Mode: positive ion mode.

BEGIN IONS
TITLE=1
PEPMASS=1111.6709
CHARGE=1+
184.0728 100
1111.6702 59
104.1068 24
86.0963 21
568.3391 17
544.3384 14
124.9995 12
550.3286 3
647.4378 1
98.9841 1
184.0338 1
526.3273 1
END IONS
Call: Fragments with one fitting formula: 104.1068 C5H14NO+, 86.0963 C5H12N+. Possible markers: 104.1068 (choline). Eluted at 248 s. Energy setting: 32.

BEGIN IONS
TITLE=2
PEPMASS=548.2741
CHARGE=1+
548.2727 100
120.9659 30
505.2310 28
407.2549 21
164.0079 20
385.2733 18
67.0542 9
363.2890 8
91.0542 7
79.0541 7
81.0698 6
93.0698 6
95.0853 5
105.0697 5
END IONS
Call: Composition C27H44NNaO7P+; not identified further. Class: Glycerophospholipids. (p = 0.99). Eluted at 243 s. Energy setting: 32.
Assigned peaks: 548.2727 precursor | 505.2310 C25H39NaO7P+ loss of C2H5N | 407.2549 C25H36NaO3+ loss of C2H8NO4P | 363.2890 C23H39O3+ loss of C4H5NNaO4P | 164.0079 C2H8NNaO4P+ | 105.0697 C8H9+ | 95.0853 C7H11+ | 93.0698 C7H9+ | 91.0542 C7H7+ | 81.0698 C6H9+ | 79.0541 C6H7+ | 67.0542 C5H7+

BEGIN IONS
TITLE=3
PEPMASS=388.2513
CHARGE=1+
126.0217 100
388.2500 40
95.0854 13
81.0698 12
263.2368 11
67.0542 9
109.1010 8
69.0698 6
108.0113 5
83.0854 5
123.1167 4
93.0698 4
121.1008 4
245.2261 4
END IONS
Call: Probably FA 18:2 amide of taurine, C20H37NO4S, as [M+H]+. (p = 0.82). Eluted at 242 s. Energy setting: 32.
Assigned peaks: 388.2500 precursor | 263.2368 C18H31O+ loss of C2H7NO3S | 126.0217 C2H8NO3S+ | 109.1010 C8H13+ | 108.0113 C2H6NO2S+ | 95.0854 C7H11+ | 93.0698 C7H9+ | 83.0854 C6H11+ | 81.0698 C6H9+ | 69.0698 C5H9+ | 67.0542 C5H7+

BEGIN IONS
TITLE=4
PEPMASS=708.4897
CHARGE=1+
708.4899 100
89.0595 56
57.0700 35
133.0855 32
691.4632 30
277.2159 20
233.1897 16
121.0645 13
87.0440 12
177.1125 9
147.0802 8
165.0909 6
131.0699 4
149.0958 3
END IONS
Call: [M+NH4]+ of C36H66O12, probably Octoxynol-11, CC(C)(C)CC(C)(C)c1ccc(OCCOCCOCCOCCOCCOCCOCCOCCOCCOCCOCCO)cc1. (p = 0.74). Eluted at 239 s. Energy setting: 32.
Assigned peaks: 708.4899 precursor | 691.4632 C36H67O12+ loss of NH3 | 277.2159 C18H29O2+ (piece *CCOCCOc1ccc(C(C)(C)CC(C)(C)C)cc1) | 233.1897 C16H25O+ (piece *CCOc1ccc(C(C)(C)CC(C)(C)C)cc1) | 177.1125 C8H17O4+ (piece *CCOCCOCCOCCO) | 165.0909 C10H13O2+ | 149.0958 C10H13O+ | 147.0802 C10H11O+ | 133.0855 C6H13O3+ (piece *CCOCCOCCO) | 131.0699 C6H11O3+ | 121.0645 C8H9O+ | 89.0595 C4H9O2+ (piece *CCOCCO) | 87.0440 C4H7O2+ | 57.0700 C4H9+ (piece *C(C)(C)C)
Chance of each structure for C36H66O12 [M+NH4]+: Octoxynol-11, CC(C)(C)CC(C)(C)c1ccc(OCCOCCOCCOCCOCCOCCOCCOCCOCCOCCOCCO)cc1 (0.74) | CCCCCCCCc1ccc(OCCOCCOCCOCCOCCOCCOCCOCCOCCOCCOCCO)cc1 (0.03) | none of these (0.23)

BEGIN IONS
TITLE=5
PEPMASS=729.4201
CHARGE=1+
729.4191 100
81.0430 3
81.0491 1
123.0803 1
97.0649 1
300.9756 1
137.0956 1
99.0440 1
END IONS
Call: Composition C36H66KO12+; not identified further. This ion alone may not settle the call. Eluted at 240 s. Energy setting: 32.

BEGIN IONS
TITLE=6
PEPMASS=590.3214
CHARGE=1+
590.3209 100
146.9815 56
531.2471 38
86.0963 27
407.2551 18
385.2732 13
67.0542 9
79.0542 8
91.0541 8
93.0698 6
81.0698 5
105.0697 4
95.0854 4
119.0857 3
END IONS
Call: Tentatively the lipid LPC 22:6 (C30H50NO7P, [M+Na]+). (p = 0.60). Eluted at 234 s. Energy setting: 32.
Assigned peaks: 590.3209 precursor | 531.2471 C27H41NaO7P+ loss of C3H9N | 146.9815 C2H5NaO4P+ | 119.0857 C9H11+ | 105.0697 C8H9+ | 95.0854 C7H11+ | 93.0698 C7H9+ | 91.0541 C7H7+ | 86.0963 C5H12N+ | 81.0698 C6H9+ | 79.0542 C6H7+ | 67.0542 C5H7+

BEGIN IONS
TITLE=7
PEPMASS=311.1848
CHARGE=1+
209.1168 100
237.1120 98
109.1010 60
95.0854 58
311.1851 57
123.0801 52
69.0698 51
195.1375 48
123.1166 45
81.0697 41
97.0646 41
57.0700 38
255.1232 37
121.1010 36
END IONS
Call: Best ion formula, uncertain: C17H27O5+. (p = 0.56) The spectrum may be mixed. Eluted at 237 s. Energy setting: 32.
Assigned peaks: 311.1851 precursor | 255.1232 C13H19O5+ loss of C4H8 | 237.1120 C13H17O4+ loss of C4H10O | 209.1168 C12H17O3+ loss of C5H10O2 | 195.1375 C12H19O2+ loss of C5H8O3 | 109.1010 C8H13+ | 97.0646 C6H9O+ | 95.0854 C7H11+ | 81.0697 C6H9+ | 69.0698 C5H9+ | 57.0700 C4H9+

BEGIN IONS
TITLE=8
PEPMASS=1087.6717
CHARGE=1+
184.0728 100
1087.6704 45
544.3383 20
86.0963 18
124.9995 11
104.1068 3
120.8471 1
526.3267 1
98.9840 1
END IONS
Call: Best ion formula, uncertain: C56H101N2O14P2+. (p = 0.85). Eluted at 247 s. Energy setting: 32.
Assigned peaks: 1087.6704 precursor | 184.0728 C5H15NO4P+ | 124.9995 C2H6O4P+ | 86.0963 C5H12N+

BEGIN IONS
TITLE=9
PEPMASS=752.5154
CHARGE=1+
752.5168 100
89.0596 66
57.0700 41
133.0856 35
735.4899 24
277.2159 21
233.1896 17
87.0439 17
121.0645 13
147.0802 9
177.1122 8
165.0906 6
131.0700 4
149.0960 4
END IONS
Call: [M+NH4]+ of C38H70O13; best candidate, uncertain: CC(C)(C)CC(C)(C)c1ccc(OCCOCCOCCOCCOCCOCCOCCOCCOCCOCCOCCOCCO)cc1. (p = 0.57). Eluted at 237 s. Energy setting: 32.
Assigned peaks: 752.5168 precursor | 735.4899 C38H71O13+ loss of NH3 | 277.2159 C18H29O2+ | 233.1896 C16H25O+ | 177.1122 C8H17O4+ | 165.0906 C10H13O2+ | 149.0960 C10H13O+ | 147.0802 C10H11O+ | 133.0856 C6H13O3+ | 131.0700 C6H11O3+ | 121.0645 C8H9O+ | 89.0596 C4H9O2+ | 87.0439 C4H7O2+ | 57.0700 C4H9+
Chance of each structure for C38H70O13 [M+NH4]+: CC(C)(C)CC(C)(C)c1ccc(OCCOCCOCCOCCOCCOCCOCCOCCOCCOCCOCCOCCO)cc1 (0.57) | CCCCCCCCc1ccc(OCCOCCOCCOCCOCCOCCOCCOCCOCCOCCOCCOCCO)cc1 (0.08) | none of these (0.35)

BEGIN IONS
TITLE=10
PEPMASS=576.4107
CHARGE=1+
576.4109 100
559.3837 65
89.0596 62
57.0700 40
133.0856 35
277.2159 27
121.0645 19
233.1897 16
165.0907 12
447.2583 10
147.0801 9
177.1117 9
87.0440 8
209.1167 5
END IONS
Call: [M+NH4]+ of C30H54O9; best candidate, uncertain: Anapoe-X-114, CC(C)(C)CC(C)(C)c1ccc(OCCOCCOCCOCCOCCOCCOCCOCCO)cc1. (p = 0.53). Eluted at 244 s. Energy setting: 32.
Assigned peaks: 576.4109 precursor | 559.3837 C30H55O9+ loss of NH3 | 447.2583 C22H39O9+ loss of C8H19N | 277.2159 C18H29O2+ | 233.1897 C16H25O+ | 209.1167 C12H17O3+ | 177.1117 C8H17O4+ | 165.0907 C10H13O2+ | 147.0801 C10H11O+ | 133.0856 C6H13O3+ | 121.0645 C8H9O+ | 89.0596 C4H9O2+ | 87.0440 C4H7O2+ | 57.0700 C4H9+
Chance of each structure for C30H54O9 [M+NH4]+: Anapoe-X-114, CC(C)(C)CC(C)(C)c1ccc(OCCOCCOCCOCCOCCOCCOCCOCCO)cc1 (0.53) | CCCCCCCCc1ccc(OCCOCCOCCOCCOCCOCCOCCOCCO)cc1 (0.11) | none of these (0.36)

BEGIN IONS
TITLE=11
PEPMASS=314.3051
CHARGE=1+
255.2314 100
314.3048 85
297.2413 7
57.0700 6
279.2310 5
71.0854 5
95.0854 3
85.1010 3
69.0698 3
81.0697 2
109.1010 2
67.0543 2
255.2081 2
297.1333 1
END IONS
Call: [M]+ of C19H40NO2; a weak lead is trimethyl(2-tetradecanoyloxyethyl)azanium, CCCCCCCCCCCCCC(=O)OCC[N+](C)(C)C or something close to it. Class: Organonitrogen compounds. (p = 0.54). Eluted at 244 s. Energy setting: 32.
Assigned peaks: 314.3048 precursor | 255.2314 C16H31O2+ loss of C3H9N | 71.0854 C5H11+ | 57.0700 C4H9+
Chance of each structure for C19H40NO2 [M]+: trimethyl(2-tetradecanoyloxyethyl)azanium, CCCCCCCCCCCCCC(=O)OCC[N+](C)(C)C (0.54) | none of these (0.46)

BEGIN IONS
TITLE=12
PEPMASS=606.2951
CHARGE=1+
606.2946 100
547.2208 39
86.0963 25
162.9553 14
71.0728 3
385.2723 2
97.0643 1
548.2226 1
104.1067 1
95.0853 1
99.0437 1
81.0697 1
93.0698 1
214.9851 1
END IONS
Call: Probably LPC 22:6, C30H50NO7P, as [M+K]+. This ion alone may not settle the call. (p = 0.77). Eluted at 235 s. Energy setting: 32.
Assigned peaks: 606.2946 precursor | 547.2208 C27H41KO7P+ loss of C3H9N | 162.9553 C2H5KO4P+ | 86.0963 C5H12N+

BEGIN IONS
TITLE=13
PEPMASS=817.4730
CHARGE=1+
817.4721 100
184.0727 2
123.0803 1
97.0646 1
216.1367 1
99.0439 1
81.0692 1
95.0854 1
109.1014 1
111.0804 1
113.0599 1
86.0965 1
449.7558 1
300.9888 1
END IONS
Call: Fragments with one fitting formula: 113.0599 C6H9O2+, 109.1014 C8H13+, 95.0854 C7H11+, 86.0965 C5H12N+, 81.0692 C6H9+. Eluted at 236 s. Energy setting: 32.

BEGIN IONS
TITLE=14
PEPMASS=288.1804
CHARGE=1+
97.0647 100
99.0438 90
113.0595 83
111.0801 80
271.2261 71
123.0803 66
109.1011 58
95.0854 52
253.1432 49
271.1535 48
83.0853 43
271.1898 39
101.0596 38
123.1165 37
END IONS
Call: Ion C14H26NO5+, likely [M+NH4]+ of C14H22O5; structure open. (p = 0.82). Eluted at 245 s. Energy setting: 32.
Assigned peaks: 271.1535 C14H23O5+ loss of NH3 | 253.1432 C14H21O4+ loss of H2O + NH3 | 113.0595 C6H9O2+ loss of C8H17NO3 | 111.0801 C7H11O+ loss of C7H15NO4 | 109.1011 C8H13+ loss of C6H13NO5 | 101.0596 C5H9O2+ loss of C9H17NO3 | 99.0438 C5H7O2+ loss of C9H19NO3 | 97.0647 C6H9O+ loss of C8H17NO4 | 95.0854 C7H11+ loss of C7H15NO5 | 83.0853 C6H11+

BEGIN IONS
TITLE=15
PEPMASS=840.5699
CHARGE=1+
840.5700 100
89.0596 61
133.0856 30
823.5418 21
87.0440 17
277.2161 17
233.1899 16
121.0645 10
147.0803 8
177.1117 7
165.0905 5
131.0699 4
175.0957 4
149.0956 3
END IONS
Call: Ion C42H82NO15+, likely [M+NH4]+ of C42H78O15; structure open. (p = 0.73). Eluted at 234 s. Energy setting: 32.
Assigned peaks: 840.5700 precursor | 823.5418 C42H79O15+ loss of NH3 | 277.2161 C18H29O2+ | 233.1899 C16H25O+ | 177.1117 C8H17O4+ | 175.0957 C8H15O4+ | 165.0905 C10H13O2+ | 149.0956 C10H13O+ | 147.0803 C10H11O+ | 133.0856 C6H13O3+ | 131.0699 C6H11O3+ | 121.0645 C8H9O+ | 89.0596 C4H9O2+ | 87.0440 C4H7O2+
Chance of each structure for C42H78O15 [M+NH4]+: Triton X-100.14, CC(C)(C)CC(C)(C)c1ccc(OCCOCCOCCOCCOCCOCCOCCOCCOCCOCCOCCOCCOCCOCCO)cc1 (0.30) | CCCCCCCCc1ccc(OCCOCCOCCOCCOCCOCCOCCOCCOCCOCCOCCOCCOCCOCCO)cc1 (0.15) | none of these (0.55)

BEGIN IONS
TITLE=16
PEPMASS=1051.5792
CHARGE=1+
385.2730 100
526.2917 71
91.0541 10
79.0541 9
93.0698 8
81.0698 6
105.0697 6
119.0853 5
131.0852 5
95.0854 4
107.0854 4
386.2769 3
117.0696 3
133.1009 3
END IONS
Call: Best ion formula, uncertain: C54H89N2O14P2+. (p = 0.81). Eluted at 243 s. Energy setting: 32.
Assigned peaks: 131.0852 C10H11+ | 119.0853 C9H11+ | 105.0697 C8H9+ | 95.0854 C7H11+ | 93.0698 C7H9+ | 91.0541 C7H7+ | 81.0698 C6H9+ | 79.0541 C6H7+

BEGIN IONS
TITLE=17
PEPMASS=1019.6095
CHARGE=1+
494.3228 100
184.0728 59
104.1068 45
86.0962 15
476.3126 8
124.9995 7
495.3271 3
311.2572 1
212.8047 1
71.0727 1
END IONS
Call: Fragments with one fitting formula: 104.1068 C5H14NO+, 86.0962 C5H12N+. Possible markers: 104.1068 (choline). Eluted at 246 s. Energy setting: 32.

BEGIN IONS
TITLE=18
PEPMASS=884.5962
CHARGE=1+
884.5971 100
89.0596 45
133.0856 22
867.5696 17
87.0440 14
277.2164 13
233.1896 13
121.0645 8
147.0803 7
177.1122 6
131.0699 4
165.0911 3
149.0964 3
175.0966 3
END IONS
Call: [M+NH4]+ of C44H82O16; best candidate, uncertain: CC(C)(C)CC(C)(C)c1ccc(OCCOCCOCCOCCOCCOCCOCCOCCOCCOCCOCCOCCOCCOCCOCCO)cc1. (p = 0.55). Eluted at 233 s. Energy setting: 32.
Assigned peaks: 884.5971 precursor | 867.5696 C44H83O16+ loss of NH3 | 277.2164 C18H29O2+ | 233.1896 C16H25O+ | 177.1122 C8H17O4+ | 175.0966 C8H15O4+ | 165.0911 C10H13O2+ | 149.0964 C10H13O+ | 147.0803 C10H11O+ | 133.0856 C6H13O3+ | 131.0699 C6H11O3+ | 121.0645 C8H9O+ | 89.0596 C4H9O2+ | 87.0440 C4H7O2+
Chance of each structure for C44H82O16 [M+NH4]+: CC(C)(C)CC(C)(C)c1ccc(OCCOCCOCCOCCOCCOCCOCCOCCOCCOCCOCCOCCOCCOCCOCCO)cc1 (0.55) | none of these (0.45)

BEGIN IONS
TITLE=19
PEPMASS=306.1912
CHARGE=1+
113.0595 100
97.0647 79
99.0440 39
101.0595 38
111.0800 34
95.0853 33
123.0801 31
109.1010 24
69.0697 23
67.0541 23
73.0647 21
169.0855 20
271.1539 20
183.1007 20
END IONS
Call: Ion C14H28NO6+, likely [M+NH4]+ of C14H24O6; structure open. (p = 0.79). Eluted at 232 s. Energy setting: 32.
Assigned peaks: 271.1539 C14H23O5+ loss of H2O + NH3 | 113.0595 C6H9O2+ loss of C8H19NO4 | 111.0800 C7H11O+ loss of C7H17NO5 | 109.1010 C8H13+ loss of C6H15NO6 | 101.0595 C5H9O2+ | 99.0440 C5H7O2+ | 97.0647 C6H9O+ | 95.0853 C7H11+ | 73.0647 C4H9O+ | 69.0697 C5H9+ | 67.0541 C5H7+

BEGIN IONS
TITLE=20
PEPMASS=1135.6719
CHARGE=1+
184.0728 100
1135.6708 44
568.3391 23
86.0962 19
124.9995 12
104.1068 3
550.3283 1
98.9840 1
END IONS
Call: Best ion formula, uncertain: C60H101N2O14P2+. (p = 0.69). Eluted at 235 s. Energy setting: 32.
Assigned peaks: 1135.6708 precursor | 184.0728 C5H15NO4P+ | 124.9995 C2H6O4P+ | 86.0962 C5H12N+

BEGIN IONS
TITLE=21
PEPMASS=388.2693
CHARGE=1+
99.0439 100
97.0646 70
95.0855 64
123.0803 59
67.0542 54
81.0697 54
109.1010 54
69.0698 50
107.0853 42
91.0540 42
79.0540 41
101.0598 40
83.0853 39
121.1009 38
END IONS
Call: Ion C20H38NO6+, likely [M+NH4]+ of C20H34O6; structure open. (p = 0.85) The spectrum may be mixed. Eluted at 232 s. Energy setting: 32.
Assigned peaks: 109.1010 C8H13+ | 107.0853 C8H11+ | 101.0598 C5H9O2+ | 99.0439 C5H7O2+ | 97.0646 C6H9O+ | 95.0855 C7H11+ | 91.0540 C7H7+ | 83.0853 C6H11+ | 81.0697 C6H9+ | 79.0540 C6H7+ | 69.0698 C5H9+ | 67.0542 C5H7+

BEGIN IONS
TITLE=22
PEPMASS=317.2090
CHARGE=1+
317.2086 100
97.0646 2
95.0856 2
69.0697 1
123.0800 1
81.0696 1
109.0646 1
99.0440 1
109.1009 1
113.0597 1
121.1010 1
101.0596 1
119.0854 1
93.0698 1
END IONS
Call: Best ion formula, uncertain: C18H30NaO3+. (p = 0.66). Eluted at 233 s. Energy setting: 32.
Assigned peaks: 317.2086 precursor | 119.0854 C9H11+ loss of C9H19NaO3 | 113.0597 C6H9O2+ | 109.1009 C8H13+ | 109.0646 C7H9O+ | 101.0596 C5H9O2+ | 99.0440 C5H7O2+ | 97.0646 C6H9O+ | 95.0856 C7H11+ | 93.0698 C7H9+ | 81.0696 C6H9+ | 69.0697 C5H9+

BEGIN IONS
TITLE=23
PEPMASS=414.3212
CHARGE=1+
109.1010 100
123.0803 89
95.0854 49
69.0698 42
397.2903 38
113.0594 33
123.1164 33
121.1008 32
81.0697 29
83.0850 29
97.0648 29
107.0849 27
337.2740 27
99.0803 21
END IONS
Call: Ion C23H44NO5+, likely [M+NH4]+ of C23H40O5; structure open. (p = 0.77). Eluted at 229 s. Energy setting: 32.
Assigned peaks: 337.2740 C21H37O3+ loss of C2H7NO2 | 113.0594 C6H9O2+ | 109.1010 C8H13+ | 107.0849 C8H11+ | 99.0803 C6H11O+ | 97.0648 C6H9O+ | 95.0854 C7H11+ | 83.0850 C6H11+ | 81.0697 C6H9+ | 69.0698 C5H9+

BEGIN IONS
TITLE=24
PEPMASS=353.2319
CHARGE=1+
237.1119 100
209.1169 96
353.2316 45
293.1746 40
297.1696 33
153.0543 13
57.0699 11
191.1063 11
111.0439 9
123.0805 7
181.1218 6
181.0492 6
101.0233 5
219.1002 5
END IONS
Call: Best ion formula, uncertain: C20H33O5+. (p = 0.83). Eluted at 242 s. Energy setting: 32.
Assigned peaks: 353.2316 precursor | 297.1696 C16H25O5+ loss of C4H8 | 293.1746 C17H25O4+ loss of C3H8O | 237.1119 C13H17O4+ loss of C7H16O | 209.1169 C12H17O3+ loss of C8H16O2 | 191.1063 C12H15O2+ loss of C8H18O3 | 181.1218 C11H17O2+ loss of C9H16O3 | 181.0492 C9H9O4+ loss of C11H24O | 153.0543 C8H9O3+ | 111.0439 C6H7O2+ | 101.0233 C4H5O3+ | 57.0699 C4H9+

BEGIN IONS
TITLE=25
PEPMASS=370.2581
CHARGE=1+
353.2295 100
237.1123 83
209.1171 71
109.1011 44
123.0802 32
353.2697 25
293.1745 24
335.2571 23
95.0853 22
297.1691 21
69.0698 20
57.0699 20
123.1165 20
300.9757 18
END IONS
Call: Best ion formula, uncertain: C20H36NO5+. This ion alone may not settle the call. (p = 0.82). Eluted at 238 s. Energy setting: 32.
Assigned peaks: 353.2295 C20H33O5+ loss of NH3 | 297.1691 C16H25O5+ loss of C4H11N | 293.1745 C17H25O4+ loss of C3H11NO | 209.1171 C12H17O3+ loss of C8H19NO2 | 109.1011 C8H13+ | 95.0853 C7H11+ | 69.0698 C5H9+ | 57.0699 C4H9+

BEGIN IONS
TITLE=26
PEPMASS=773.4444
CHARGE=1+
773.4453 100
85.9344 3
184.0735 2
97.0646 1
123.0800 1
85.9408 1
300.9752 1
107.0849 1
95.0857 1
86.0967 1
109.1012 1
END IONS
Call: Fragments with one fitting formula: 109.1012 C8H13+, 107.0849 C8H11+, 95.0857 C7H11+, 86.0967 C5H12N+. Eluted at 238 s. Energy setting: 32.

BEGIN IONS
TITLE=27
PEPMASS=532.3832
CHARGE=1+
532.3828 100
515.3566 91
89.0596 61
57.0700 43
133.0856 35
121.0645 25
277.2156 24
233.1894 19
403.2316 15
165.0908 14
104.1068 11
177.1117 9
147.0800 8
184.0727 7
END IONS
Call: [M+NH4]+ of C28H50O8, probably CC(C)(C)CC(C)(C)c1ccc(OCCOCCOCCOCCOCCOCCOCCO)cc1. (p = 0.75). Eluted at 247 s. Energy setting: 32.
Assigned peaks: 532.3828 precursor | 515.3566 C28H51O8+ loss of NH3 | 403.2316 C20H35O8+ (piece *c1ccc(OCCOCCOCCOCCOCCOCCOCCO)cc1) | 277.2156 C18H29O2+ (piece *CCOCCOc1ccc(C(C)(C)CC(C)(C)C)cc1) | 233.1894 C16H25O+ (piece *CCOc1ccc(C(C)(C)CC(C)(C)C)cc1) | 165.0908 C10H13O2+ | 147.0800 C10H11O+ | 121.0645 C8H9O+ | 57.0700 C4H9+ (piece *C(C)(C)C)
Chance of each structure for C28H50O8 [M+NH4]+: CC(C)(C)CC(C)(C)c1ccc(OCCOCCOCCOCCOCCOCCOCCO)cc1 (0.75) | none of these (0.25)

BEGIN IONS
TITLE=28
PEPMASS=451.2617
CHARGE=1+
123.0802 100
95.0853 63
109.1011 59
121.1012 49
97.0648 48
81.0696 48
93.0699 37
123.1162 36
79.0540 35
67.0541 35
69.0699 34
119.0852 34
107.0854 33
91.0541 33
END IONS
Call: Fragments with one fitting formula: 119.0852 C9H11+, 109.1011 C8H13+, 107.0854 C8H11+, 95.0853 C7H11+, 93.0699 C7H9+, 91.0541 C7H7+, 81.0696 C6H9+, 79.0540 C6H7+, 69.0699 C5H9+, 67.0541 C5H7+. Possible markers: 91.0541 (benzyl or tropylium). Formula candidates: C25H40O5P+ (100% of fragment height); C32H35O2+ (100% of fragment height); C24H39N2O4S+ (100% of fragment height). Eluted at 229 s. Energy setting: 32.

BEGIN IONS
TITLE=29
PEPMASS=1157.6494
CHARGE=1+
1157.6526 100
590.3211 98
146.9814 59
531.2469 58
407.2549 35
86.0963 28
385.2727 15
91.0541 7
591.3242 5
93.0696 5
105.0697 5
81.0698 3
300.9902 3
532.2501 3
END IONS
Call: Composition C60H100N2NaO14P2+; not identified further. Eluted at 237 s. Energy setting: 32.

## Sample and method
Sample origin: Mus musculus
MS platform: Thermo Q Exactive HF hybrid Orbitrap
Sample: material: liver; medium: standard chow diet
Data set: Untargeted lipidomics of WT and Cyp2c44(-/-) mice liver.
